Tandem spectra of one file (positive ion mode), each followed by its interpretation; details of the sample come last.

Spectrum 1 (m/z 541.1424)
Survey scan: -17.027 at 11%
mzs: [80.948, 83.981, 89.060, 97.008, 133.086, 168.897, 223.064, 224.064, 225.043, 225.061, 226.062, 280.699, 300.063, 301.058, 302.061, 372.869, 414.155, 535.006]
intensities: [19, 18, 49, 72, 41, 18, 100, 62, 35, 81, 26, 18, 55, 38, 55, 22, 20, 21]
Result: Small ions: 133.086 C6H13O3+, 89.060 C4H9O2+. Possible markers: 133.086 (polyethylene glycol unit), 89.060 (polyethylene glycol unit). No confident formula. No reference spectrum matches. Elutes at 6.0 min. Energy setting: 27.5.

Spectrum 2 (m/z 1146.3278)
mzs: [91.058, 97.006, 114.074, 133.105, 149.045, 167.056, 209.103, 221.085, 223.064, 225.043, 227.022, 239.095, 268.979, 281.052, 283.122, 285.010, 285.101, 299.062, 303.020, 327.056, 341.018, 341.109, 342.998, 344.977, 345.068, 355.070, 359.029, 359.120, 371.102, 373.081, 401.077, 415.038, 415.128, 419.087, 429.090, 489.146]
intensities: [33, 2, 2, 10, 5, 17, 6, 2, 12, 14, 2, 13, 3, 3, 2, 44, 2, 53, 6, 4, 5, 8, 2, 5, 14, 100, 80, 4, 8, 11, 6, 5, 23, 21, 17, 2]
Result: Likely siloxane background ion. Elutes at 11.9 min. Energy setting: 27.5.

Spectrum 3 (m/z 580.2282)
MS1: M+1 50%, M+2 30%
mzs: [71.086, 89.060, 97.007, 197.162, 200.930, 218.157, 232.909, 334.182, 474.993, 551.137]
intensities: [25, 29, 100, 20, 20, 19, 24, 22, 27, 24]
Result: Small ions: 89.060 C4H9O2+, 71.086 C5H11+. Possible markers: 89.060 (polyethylene glycol unit). No confident formula. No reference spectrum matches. Elutes at 7.1 min. Energy setting: 27.5.

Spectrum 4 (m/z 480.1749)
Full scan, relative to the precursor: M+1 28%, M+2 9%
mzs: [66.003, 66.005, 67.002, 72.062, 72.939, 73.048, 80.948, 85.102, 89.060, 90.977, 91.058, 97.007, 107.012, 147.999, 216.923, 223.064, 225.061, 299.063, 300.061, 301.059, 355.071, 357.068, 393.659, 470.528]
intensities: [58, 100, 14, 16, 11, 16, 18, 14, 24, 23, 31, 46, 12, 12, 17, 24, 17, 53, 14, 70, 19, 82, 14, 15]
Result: Small ions: 89.060 C4H9O2+, 85.102 C6H13+. Possible markers: 89.060 (polyethylene glycol unit). No confident formula. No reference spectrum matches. Elutes at 6.0 min. Energy setting: 27.5.

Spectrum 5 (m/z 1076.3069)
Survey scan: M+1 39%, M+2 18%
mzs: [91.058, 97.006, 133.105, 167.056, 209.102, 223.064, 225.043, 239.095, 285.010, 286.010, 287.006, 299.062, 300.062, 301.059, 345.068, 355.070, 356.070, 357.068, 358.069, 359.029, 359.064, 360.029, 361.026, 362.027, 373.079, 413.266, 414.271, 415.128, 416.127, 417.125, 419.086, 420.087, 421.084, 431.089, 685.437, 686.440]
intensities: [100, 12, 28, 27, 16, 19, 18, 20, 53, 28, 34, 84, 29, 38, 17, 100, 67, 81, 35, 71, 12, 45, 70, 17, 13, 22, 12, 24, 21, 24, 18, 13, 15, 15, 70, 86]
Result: No confident formula. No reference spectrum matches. Elutes at 11.0 min. Energy setting: 27.5.

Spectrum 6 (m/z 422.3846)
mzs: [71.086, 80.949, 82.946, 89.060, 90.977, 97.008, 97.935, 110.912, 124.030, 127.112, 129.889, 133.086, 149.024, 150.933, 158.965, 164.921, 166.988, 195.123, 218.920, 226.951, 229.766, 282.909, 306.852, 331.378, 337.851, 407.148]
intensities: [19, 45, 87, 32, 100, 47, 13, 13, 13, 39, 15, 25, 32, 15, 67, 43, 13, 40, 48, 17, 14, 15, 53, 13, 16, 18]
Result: Small ions: 127.112 C8H15O+, 89.060 C4H9O2+, 71.086 C5H11+. Possible markers: 89.060 (polyethylene glycol unit). No confident formula. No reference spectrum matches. The spectrum may be mixed. Elutes at 3.8 min. Energy setting: 27.5.

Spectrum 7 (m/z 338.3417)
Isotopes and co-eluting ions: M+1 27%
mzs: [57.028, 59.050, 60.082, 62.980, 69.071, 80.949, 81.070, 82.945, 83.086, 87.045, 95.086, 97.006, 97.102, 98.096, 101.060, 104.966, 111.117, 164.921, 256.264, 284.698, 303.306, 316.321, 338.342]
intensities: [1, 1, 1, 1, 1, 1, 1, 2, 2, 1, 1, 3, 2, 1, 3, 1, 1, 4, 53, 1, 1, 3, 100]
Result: C22H44NO+; most likely C22H43NO as [M+H]+. No structure assigned. Elutes at 6.0 min. Energy setting: 27.5.
Ranked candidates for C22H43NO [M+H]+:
N-cyclohexylhexadecanamide, CCCCCCCCCCCCCCCC(=O)NC1CCCCC1: 0.11
none of these: 0.89
Annotated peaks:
83.086 C6H11+
256.264 C16H34NO+ loss of C6H10
338.342 C22H44NO+ (precursor)

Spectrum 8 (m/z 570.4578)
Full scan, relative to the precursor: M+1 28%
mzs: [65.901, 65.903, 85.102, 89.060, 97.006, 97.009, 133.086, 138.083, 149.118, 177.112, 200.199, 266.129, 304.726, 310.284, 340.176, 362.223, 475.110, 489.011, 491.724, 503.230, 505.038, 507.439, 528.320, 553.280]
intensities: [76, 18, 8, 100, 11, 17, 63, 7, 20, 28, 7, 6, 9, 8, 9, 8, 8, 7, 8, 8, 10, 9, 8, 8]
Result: C29H64NO9+; most likely C29H60O9 as [M+NH4]+. No structure assigned. Likely class: Organooxygen compounds. This scan alone may not settle the call. Elutes at 5.3 min. Energy setting: 27.5.
Ranked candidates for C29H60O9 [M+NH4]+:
CCCCCCCCCCCCCOCCOCCOCCOCCOCCOCCOCCOCCO: 0.43
CC(C)CCCCCCCCCCOCCOCCOCCOCCOCCOCCOCCOCCO: 0.06
none of these: 0.51
Annotated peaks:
85.102 C6H13+
89.060 C4H9O2+
133.086 C6H13O3+
149.118 C7H17O3+
177.112 C8H17O4+

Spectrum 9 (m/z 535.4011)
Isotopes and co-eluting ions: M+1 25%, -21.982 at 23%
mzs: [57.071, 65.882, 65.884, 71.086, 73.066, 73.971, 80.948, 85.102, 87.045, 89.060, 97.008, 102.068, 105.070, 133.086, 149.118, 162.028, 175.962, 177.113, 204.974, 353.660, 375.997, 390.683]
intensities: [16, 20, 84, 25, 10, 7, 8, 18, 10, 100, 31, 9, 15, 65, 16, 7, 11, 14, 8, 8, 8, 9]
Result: Small ions: 149.118 C7H17O3+, 133.086 C6H13O3+, 105.070 C8H9+, 89.060 C4H9O2+, 87.045 C4H7O2+, 85.102 C6H13+, 73.066 C4H9O+, 71.086 C5H11+, 57.071 C4H9+. Possible markers: 133.086 (polyethylene glycol unit), 89.060 (polyethylene glycol unit). No confident formula. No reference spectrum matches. Elutes at 4.4 min. Energy setting: 27.5.

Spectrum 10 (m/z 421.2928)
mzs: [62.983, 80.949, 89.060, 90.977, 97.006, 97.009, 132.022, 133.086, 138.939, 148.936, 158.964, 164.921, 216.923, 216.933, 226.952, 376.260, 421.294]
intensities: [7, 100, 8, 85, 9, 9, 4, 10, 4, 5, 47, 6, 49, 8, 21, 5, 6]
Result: Small ions: 133.086 C6H13O3+, 89.060 C4H9O2+. No confident formula. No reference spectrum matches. The spectrum may be mixed. Elutes at 4.9 min. Energy setting: 27.5.

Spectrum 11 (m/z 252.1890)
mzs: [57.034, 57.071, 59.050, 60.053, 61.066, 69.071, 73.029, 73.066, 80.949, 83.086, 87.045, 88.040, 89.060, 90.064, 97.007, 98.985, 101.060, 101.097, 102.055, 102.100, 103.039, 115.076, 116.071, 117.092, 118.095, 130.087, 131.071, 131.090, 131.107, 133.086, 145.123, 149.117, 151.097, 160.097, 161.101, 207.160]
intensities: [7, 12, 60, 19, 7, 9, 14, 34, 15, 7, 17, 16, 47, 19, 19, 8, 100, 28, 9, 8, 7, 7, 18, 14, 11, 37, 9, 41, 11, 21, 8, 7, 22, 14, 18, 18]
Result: C12H27O5+; most likely C12H26O5 as [M+H]+. No structure assigned. Likely class: Organooxygen compounds. The selected precursor is its M+1 isotope peak. The spectrum may be mixed. Elutes at 0.9 min. Energy setting: 27.5.

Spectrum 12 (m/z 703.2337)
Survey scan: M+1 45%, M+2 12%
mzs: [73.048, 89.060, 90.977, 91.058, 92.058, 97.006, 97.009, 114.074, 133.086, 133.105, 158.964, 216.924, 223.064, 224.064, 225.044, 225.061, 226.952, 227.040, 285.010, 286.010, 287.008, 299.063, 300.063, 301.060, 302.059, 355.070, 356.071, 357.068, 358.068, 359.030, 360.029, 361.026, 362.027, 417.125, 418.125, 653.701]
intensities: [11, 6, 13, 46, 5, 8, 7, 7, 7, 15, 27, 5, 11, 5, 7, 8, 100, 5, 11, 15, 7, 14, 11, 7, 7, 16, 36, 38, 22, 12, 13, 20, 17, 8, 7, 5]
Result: Small ions: 133.086 C6H13O3+, 89.060 C4H9O2+. No confident formula. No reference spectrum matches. Elutes at 9.4 min. Energy setting: 27.5.

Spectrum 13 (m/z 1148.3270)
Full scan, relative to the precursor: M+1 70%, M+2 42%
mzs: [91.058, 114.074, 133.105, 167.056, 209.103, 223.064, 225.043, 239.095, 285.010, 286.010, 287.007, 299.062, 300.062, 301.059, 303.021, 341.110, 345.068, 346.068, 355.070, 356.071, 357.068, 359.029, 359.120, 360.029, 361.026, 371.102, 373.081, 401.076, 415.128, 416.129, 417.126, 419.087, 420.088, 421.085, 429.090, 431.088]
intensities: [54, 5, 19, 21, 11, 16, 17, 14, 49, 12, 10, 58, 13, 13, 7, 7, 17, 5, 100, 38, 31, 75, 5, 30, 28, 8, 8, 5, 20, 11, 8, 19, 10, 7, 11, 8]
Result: Likely siloxane background ion. Elutes at 11.9 min. Energy setting: 27.5.

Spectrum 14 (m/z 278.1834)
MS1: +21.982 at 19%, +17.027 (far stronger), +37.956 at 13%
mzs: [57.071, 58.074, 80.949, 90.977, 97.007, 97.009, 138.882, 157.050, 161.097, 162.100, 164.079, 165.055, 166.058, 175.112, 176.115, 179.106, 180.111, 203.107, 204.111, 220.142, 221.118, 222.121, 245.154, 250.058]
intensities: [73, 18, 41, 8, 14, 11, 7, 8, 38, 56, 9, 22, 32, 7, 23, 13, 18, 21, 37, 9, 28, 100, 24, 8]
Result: Ion formula C17H25O3+; adduct and structure open. The selected precursor is its M+1 isotope peak. Elutes at 1.5 min. Energy setting: 27.5.

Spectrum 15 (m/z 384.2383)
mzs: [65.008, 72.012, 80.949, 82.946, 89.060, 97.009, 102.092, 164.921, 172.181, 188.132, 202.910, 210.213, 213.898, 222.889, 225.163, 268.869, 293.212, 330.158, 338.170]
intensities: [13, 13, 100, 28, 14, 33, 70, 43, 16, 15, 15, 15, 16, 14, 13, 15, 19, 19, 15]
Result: Small ions: 102.092 C5H12NO+, 89.060 C4H9O2+. No confident formula. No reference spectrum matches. The spectrum may be mixed. Elutes at 1.8 min. Energy setting: 27.5.

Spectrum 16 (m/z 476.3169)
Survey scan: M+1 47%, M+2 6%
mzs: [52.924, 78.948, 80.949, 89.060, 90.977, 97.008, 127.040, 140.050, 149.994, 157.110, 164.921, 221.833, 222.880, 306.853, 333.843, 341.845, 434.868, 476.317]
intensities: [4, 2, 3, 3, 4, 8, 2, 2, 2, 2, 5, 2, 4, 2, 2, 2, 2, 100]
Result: Small ions: 127.040 C6H7O3+, 89.060 C4H9O2+. Possible markers: 89.060 (polyethylene glycol unit). No confident formula. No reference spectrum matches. Elutes at 3.8 min. Energy setting: 27.5.

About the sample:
Organism: Homo sapiens
Mass spectrometer: Thermo Q Exactive Orbitrap
Preparation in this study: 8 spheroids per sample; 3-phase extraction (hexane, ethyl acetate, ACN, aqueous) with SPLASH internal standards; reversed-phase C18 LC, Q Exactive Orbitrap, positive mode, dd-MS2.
Sample: time: day 19; material: Adipocyte spheroids; method: hexane phase; reversed phase C18; positive mode; extract: hexane phase; treatment: adipogenic differentiation cocktail; strain: TERT-hWA
Project: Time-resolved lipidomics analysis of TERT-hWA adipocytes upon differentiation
